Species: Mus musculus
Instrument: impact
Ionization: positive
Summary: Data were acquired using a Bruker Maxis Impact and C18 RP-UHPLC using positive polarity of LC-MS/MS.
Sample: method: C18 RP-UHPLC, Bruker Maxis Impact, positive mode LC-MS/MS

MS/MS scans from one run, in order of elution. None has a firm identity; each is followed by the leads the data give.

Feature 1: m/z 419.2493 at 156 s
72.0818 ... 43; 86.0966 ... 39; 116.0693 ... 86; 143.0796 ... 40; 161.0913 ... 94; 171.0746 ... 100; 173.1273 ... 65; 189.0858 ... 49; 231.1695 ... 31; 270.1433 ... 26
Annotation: [M+H]+ of C18H34N4O7; a weak lead is CC(C)CC(NC(=O)C(NC(=O)C(NC(=O)C(N)CO)C(C)O)C(C)C)C(=O)O or something close to it. Confidence 0.51.
Possible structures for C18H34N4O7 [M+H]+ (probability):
- CC(C)CC(NC(=O)C(NC(=O)C(NC(=O)C(N)CO)C(C)O)C(C)C)C(=O)O (22%)
- CCC(C)C(NC(=O)C(NC(=O)C(NC(=O)C(N)CO)C(C)O)C(C)C)C(=O)O (in silico) (4%)
- something else (74%)

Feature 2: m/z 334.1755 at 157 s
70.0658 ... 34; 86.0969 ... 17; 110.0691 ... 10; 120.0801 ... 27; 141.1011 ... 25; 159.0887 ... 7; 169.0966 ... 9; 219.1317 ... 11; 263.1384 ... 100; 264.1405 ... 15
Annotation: [M+H]+ of C17H23N3O4; probably Ala-Pro-Phe, CC(N)C(=O)N1CCCC1C(=O)NC(Cc1ccccc1)C(=O)O or a near isomer. Likely class: Polypeptides. Confidence 0.72.
Possible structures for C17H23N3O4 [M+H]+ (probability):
- Ala-Pro-Phe, CC(N)C(=O)N1CCCC1C(=O)NC(Cc1ccccc1)C(=O)O (72%)
- something else (28%)

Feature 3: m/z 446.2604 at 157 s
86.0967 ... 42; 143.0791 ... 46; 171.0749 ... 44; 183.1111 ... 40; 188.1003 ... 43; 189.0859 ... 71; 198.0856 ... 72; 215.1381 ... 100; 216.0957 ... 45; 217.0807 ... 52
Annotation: Ion formula probably C19H36N5O7+. Confidence 0.55.

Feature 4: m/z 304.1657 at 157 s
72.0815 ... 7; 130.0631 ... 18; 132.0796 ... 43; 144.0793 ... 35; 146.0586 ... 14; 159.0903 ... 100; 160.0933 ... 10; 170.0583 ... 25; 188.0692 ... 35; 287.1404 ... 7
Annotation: [M+H]+ of C16H21N3O3; probably tryptophylvaline, CC(C)C(NC(=O)C(N)Cc1c[nH]c2ccccc12)C(=O)O or a near isomer. Likely class: Carboxylic acids and derivatives. Confidence 0.71.
Possible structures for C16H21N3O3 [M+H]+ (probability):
- tryptophylvaline, CC(C)C(NC(=O)C(N)Cc1c[nH]c2ccccc12)C(=O)O (71%)
- something else (29%)

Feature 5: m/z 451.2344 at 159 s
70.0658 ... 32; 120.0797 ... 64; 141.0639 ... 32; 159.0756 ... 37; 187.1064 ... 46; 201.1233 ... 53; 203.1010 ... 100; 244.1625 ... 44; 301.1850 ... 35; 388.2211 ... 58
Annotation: Ranked ion formulas (unconfirmed): C25H31N4O4+ (87% of fragment height).

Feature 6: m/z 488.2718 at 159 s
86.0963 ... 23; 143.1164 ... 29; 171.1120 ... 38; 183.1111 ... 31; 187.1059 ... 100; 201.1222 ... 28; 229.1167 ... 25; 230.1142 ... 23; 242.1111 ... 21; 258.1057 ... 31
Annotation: C21H38N5O8+; most likely C21H37N5O8 as [M+H]+. No structure assigned. A better scan would help confirm this. Confidence 0.90.

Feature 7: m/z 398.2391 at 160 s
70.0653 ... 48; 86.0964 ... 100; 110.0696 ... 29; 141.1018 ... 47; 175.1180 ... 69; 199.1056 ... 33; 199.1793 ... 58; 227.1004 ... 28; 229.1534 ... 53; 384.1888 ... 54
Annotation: Small ions: 141.1018 C7H13N2O+, 86.0964 C5H12N+, 70.0653 C4H8N+. Often a marker: 86.0964 (leucine or isoleucine immonium), 70.0653 (proline immonium); isomers are possible.

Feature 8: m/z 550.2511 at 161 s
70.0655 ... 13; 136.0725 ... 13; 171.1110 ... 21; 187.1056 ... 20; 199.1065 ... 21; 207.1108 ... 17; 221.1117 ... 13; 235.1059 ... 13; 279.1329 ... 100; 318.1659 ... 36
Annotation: C25H36N5O9+; most likely C25H35N5O9 as [M+H]+. No structure assigned. Likely class: Polypeptides. A better scan would help confirm this. Confidence 0.91.
Possible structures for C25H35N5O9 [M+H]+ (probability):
- CC(NC(=O)C1CCCN1C(=O)C(NC(=O)C(Cc1ccccc1)NC(=O)C(N)CC(=O)O)C(C)O)C(=O)O (in silico) (19%)
- something else (81%)

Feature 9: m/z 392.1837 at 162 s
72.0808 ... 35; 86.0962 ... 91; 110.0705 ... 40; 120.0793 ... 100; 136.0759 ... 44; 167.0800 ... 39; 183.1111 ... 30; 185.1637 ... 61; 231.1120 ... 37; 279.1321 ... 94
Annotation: Ion formula probably C19H26N3O6+. A better scan would help confirm this. Confidence 0.90.

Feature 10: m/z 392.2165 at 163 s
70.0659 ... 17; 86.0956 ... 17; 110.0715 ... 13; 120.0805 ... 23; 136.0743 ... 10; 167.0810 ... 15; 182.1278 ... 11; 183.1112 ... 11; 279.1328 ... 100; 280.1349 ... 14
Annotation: Main product ions: 279.1328 C14H19N2O4+, 167.0810 C8H11N2O2+, 86.0956 C5H12N+. [M+H]+ of C20H29N3O5; a weak lead is Ile-Pro-Tyr, CCC(C)C(N)C(=O)N1CCCC1C(=O)NC(Cc1ccc(O)cc1)C(=O)O or something close to it. Confidence 0.51.

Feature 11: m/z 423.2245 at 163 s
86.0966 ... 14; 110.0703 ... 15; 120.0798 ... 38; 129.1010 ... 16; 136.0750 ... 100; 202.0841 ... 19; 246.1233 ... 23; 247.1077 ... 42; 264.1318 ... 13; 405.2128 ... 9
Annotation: [M+H]+ of C20H30N4O6; a weak lead is Gln-Tyr-Leu, CC(C)CC(NC(=O)C(Cc1ccc(O)cc1)NC(=O)C(N)CCC(N)=O)C(=O)O or something close to it. Likely class: Polypeptides. Confidence 0.51.

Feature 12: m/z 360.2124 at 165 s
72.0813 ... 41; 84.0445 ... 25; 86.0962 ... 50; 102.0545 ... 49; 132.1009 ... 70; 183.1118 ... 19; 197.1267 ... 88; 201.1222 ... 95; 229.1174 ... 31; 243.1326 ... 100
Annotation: [M+H]+ of C16H29N3O6; a weak lead is Glu-Leu-Val, CC(C)CC(NC(=O)C(N)CCC(=O)O)C(=O)NC(C(=O)O)C(C)C or something close to it. Confidence 0.52.
Possible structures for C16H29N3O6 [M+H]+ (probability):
- Val-Glu-Leu, CC(C)CC(NC(=O)C(CCC(=O)O)NC(=O)C(N)C(C)C)C(=O)O (11%)
- Glu-Leu-Val, CC(C)CC(NC(=O)C(N)CCC(=O)O)C(=O)NC(C(=O)O)C(C)C (6%)
- Val-Glu-Ile, CCC(C)C(NC(=O)C(CCC(=O)O)NC(=O)C(N)C(C)C)C(=O)O (6%)
- Glu-Val-Leu, CC(C)CC(NC(=O)C(NC(=O)C(N)CCC(=O)O)C(C)C)C(=O)O (4%)
- Glu-Ile-Val, CCC(C)C(NC(=O)C(N)CCC(=O)O)C(=O)NC(C(=O)O)C(C)C (3%)
- something else (70%)

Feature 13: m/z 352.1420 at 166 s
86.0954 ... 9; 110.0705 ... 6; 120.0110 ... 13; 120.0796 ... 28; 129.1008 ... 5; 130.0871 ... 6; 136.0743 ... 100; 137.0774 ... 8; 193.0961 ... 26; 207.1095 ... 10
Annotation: C14H26NO7S+; most likely C14H25NO7S as [M+H]+. No structure assigned. A better scan would help confirm this. Confidence 0.73.

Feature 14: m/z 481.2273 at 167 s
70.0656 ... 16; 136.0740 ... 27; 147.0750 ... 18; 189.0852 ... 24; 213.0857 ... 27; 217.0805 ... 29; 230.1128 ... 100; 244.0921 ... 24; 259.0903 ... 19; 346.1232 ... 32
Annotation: Small ions: 147.0750 C5H11N2O3+, 70.0656 C4H8N+. Often a marker: 70.0656 (proline immonium); isomers are possible.

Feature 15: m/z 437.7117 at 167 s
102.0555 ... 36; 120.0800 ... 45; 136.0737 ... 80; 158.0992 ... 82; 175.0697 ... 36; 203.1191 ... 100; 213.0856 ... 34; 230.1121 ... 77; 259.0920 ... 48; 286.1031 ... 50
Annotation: Not annotated.

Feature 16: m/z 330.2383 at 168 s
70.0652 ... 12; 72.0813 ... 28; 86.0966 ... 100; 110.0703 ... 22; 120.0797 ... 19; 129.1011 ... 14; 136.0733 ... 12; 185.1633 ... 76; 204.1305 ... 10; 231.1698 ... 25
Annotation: C16H32N3O4+; most likely C16H31N3O4 as [M+H]+. No structure assigned. Confidence 0.94.
Possible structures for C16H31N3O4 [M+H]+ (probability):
- Leu-Val-Val, CC(C)CC(N)C(=O)NC(C(=O)NC(C(=O)O)C(C)C)C(C)C (11%)
- Ile-Val-Val, CCC(C)C(N)C(=O)NC(C(=O)NC(C(=O)O)C(C)C)C(C)C (5%)
- Val-Ile-Val, CCC(C)C(NC(=O)C(N)C(C)C)C(=O)NC(C(=O)O)C(C)C (5%)
- Val-Leu-Val, CC(C)CC(NC(=O)C(N)C(C)C)C(=O)NC(C(=O)O)C(C)C (3%)
- something else (76%)

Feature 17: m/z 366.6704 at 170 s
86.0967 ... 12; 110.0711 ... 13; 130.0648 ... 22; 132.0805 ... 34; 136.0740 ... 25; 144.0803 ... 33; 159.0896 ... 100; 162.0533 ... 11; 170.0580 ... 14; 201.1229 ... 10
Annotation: Small ions: 144.0803 C10H10N+, 132.0805 C9H10N+, 130.0648 C9H8N+, 86.0967 C5H12N+. Often a marker: 130.0648 (indole methylene); isomers are possible.

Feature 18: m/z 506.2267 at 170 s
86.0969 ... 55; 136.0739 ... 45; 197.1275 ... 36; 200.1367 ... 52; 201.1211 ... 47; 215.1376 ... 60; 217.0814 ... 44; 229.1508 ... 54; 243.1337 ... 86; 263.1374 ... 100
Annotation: Small ions: 86.0969 C5H12N+. Often a marker: 86.0969 (leucine or isoleucine immonium); isomers are possible.

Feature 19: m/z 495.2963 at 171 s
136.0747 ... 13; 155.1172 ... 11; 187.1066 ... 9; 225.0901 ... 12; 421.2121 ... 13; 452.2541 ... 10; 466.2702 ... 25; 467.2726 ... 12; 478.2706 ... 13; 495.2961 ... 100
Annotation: Fragment formulas: 421.2121 C25H29N2O4+, 136.0747 C8H10NO+. C28H39N4O4+; most likely C28H38N4O4 as [M+H]+. No structure assigned. Confidence 0.93.
Possible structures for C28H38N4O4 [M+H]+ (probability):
- O=C1CC2NCCCNCCCCN(CCCN1)C(=O)CCc1ccc(O)c(c1)Oc1ccc2cc1 (in silico) (14%)
- O=C1CC2NCCCNCCCCN(CCCN1)C(=O)C(Cc1ccc(O)cc1)c1cc2ccc1O (in silico) (3%)
- something else (83%)

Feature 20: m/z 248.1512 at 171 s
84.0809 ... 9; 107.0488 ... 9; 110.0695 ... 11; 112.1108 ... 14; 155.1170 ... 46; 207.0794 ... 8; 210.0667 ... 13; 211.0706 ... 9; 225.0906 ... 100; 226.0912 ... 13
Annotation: Small ions: 112.1108 C7H14N+, 84.0809 C5H10N+.

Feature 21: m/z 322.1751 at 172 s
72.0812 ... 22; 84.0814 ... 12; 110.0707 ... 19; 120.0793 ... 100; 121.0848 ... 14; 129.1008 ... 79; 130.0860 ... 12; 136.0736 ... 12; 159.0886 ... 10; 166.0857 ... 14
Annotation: Main product ions: 129.1008 C6H13N2O+, 110.0707 C5H8N3+, 72.0812 C4H10N+. C16H24N3O4+; most likely C16H23N3O4 as [M+H]+. No structure assigned. Confidence 0.82.

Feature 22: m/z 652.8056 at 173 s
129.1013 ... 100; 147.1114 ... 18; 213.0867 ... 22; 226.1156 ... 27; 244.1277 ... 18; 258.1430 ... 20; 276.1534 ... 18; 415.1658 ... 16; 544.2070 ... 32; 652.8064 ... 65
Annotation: Small ions: 147.1114 C6H15N2O2+.

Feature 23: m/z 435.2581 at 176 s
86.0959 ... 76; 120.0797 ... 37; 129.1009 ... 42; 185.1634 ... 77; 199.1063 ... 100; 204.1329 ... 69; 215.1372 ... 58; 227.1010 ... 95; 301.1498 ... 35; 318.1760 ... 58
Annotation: Small ions: 86.0959 C5H12N+. Often a marker: 86.0959 (leucine or isoleucine immonium); isomers are possible.

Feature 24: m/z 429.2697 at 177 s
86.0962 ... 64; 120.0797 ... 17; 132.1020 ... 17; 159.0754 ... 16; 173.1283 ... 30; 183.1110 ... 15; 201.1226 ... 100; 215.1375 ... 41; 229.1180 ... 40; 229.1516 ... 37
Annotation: Main product ions: 229.1516 C11H21N2O3+, 229.1180 C10H17N2O4+, 215.1375 C10H19N2O3+, 201.1226 C9H17N2O3+, 173.1283 C8H17N2O2+, 86.0962 C5H12N+. Ion formula probably C20H37N4O6+. Confidence 0.90.

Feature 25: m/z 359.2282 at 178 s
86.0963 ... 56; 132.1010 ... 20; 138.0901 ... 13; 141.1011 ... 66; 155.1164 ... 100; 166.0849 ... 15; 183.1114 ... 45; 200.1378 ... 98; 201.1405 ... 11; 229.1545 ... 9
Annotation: C16H31N4O5+; most likely C16H30N4O5 as [M+H]+. No structure assigned. Likely class: Polypeptides. Confidence 0.99.
Possible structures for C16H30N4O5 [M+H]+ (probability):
- Asn-Leu-Leu, CC(C)CC(NC(=O)C(CC(C)C)NC(=O)C(N)CC(N)=O)C(=O)O (30%)
- something else (70%)

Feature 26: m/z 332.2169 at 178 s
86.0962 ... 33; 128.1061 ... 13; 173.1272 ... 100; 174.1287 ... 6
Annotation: [M+H]+ of C15H29N3O5; a weak lead is Ser-Ile-Leu, CCC(C)C(NC(=O)C(N)CO)C(=O)NC(CC(C)C)C(=O)O or something close to it. Likely class: Carboxylic acids and derivatives. Confidence 0.51.
Possible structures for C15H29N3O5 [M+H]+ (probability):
- Ser-Ile-Ile, CCC(C)C(NC(=O)C(NC(=O)C(N)CO)C(C)CC)C(=O)O (16%)
- Ser-Ile-Leu, CCC(C)C(NC(=O)C(N)CO)C(=O)NC(CC(C)C)C(=O)O (10%)
- Ser-Leu-Leu, CC(C)CC(NC(=O)C(CC(C)C)NC(=O)C(N)CO)C(=O)O (4%)
- Ser-Leu-Ile, CCC(C)C(NC(=O)C(CC(C)C)NC(=O)C(N)CO)C(=O)O (4%)
- something else (66%)

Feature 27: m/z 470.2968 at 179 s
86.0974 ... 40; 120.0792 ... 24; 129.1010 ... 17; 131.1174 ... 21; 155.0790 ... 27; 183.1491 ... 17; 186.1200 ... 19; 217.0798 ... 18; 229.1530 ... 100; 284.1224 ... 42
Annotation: Peaks explained: 284.1224 C12H18N3O5+, 229.1530 C11H21N2O3+, 131.1174 C6H15N2O+. Ion formula probably C22H40N5O6+. Confidence 0.52.
Possible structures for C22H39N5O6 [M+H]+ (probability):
- CCC(C)C(NC(=O)C1CCCN1C(=O)C(CCC(N)=O)NC(=O)C(N)CC(C)C)C(=O)O (15%)
- Gln-Leu-Leu-Pro, CC(C)CC(NC(=O)C(N)CCC(N)=O)C(=O)NC(CC(C)C)C(=O)N1CCCC1C(=O)O (6%)
- something else (79%)

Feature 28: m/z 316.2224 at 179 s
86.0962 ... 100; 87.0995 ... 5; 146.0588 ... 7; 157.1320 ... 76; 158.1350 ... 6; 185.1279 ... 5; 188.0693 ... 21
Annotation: C15H30N3O4+; most likely C15H29N3O4 as [M+H]+. No structure assigned. Confidence 0.72.

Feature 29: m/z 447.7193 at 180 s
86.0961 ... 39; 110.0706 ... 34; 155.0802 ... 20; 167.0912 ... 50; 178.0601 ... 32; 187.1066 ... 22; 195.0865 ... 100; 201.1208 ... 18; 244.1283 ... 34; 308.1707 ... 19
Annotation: Small ions: 86.0961 C5H12N+. Often a marker: 86.0961 (leucine or isoleucine immonium); isomers are possible.

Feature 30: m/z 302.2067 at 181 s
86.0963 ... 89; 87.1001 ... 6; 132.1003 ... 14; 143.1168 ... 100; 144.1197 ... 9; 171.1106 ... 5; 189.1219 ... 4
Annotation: Main product ions: 171.1106 C8H15N2O2+, 143.1168 C7H15N2O+, 132.1003 C6H14NO2+, 86.0963 C5H12N+. [M+H]+ of C14H27N3O4; a weak lead is Gly-Leu-Ile, CCC(C)C(NC(=O)C(CC(C)C)NC(=O)CN)C(=O)O or something close to it. Confidence 0.50.
Possible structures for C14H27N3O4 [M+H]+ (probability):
- Gly-Ile-Ile, CCC(C)C(NC(=O)C(NC(=O)CN)C(C)CC)C(=O)O (17%)
- Gly-Leu-Ile, CCC(C)C(NC(=O)C(CC(C)C)NC(=O)CN)C(=O)O (5%)
- Gly-Ile-Leu, CCC(C)C(NC(=O)CN)C(=O)NC(CC(C)C)C(=O)O (4%)
- something else (74%)

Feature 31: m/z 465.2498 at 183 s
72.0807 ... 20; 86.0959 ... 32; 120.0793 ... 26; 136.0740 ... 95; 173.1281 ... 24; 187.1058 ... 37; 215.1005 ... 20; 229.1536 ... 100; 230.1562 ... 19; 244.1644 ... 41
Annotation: Small ions: 86.0959 C5H12N+, 72.0807 C4H10N+. Often a marker: 86.0959 (leucine or isoleucine immonium); isomers are possible. Ranked ion formulas (unconfirmed): C26H33N4O4+ (84% of fragment height).

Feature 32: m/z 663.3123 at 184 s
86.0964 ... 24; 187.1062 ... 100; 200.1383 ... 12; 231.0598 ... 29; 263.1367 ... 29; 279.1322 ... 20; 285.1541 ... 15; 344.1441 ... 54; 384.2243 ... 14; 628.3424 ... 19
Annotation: Small ions: 86.0964 C5H12N+. Often a marker: 86.0964 (leucine or isoleucine immonium); isomers are possible.

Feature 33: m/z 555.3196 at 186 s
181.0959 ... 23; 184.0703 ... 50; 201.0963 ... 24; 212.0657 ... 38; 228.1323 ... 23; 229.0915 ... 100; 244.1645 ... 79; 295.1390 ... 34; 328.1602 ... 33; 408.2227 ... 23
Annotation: Unknown.

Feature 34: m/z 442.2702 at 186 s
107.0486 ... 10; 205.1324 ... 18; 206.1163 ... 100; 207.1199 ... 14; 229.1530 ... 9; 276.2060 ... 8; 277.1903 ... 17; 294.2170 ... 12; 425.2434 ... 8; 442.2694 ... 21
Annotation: C25H36N3O4+; most likely C25H35N3O4 as [M+H]+. No structure assigned. Likely class: Phenols. Confidence 0.85.
Possible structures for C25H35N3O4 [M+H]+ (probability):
- NCCCCN(CCCNC(=O)CCc1ccc(O)cc1)C(=O)CCc1ccc(O)cc1 (in silico) (11%)
- O=C(CCc1ccc(O)cc1)NCCCCNCCCNC(=O)CCc1ccc(O)cc1 (in silico) (5%)
- something else (84%)
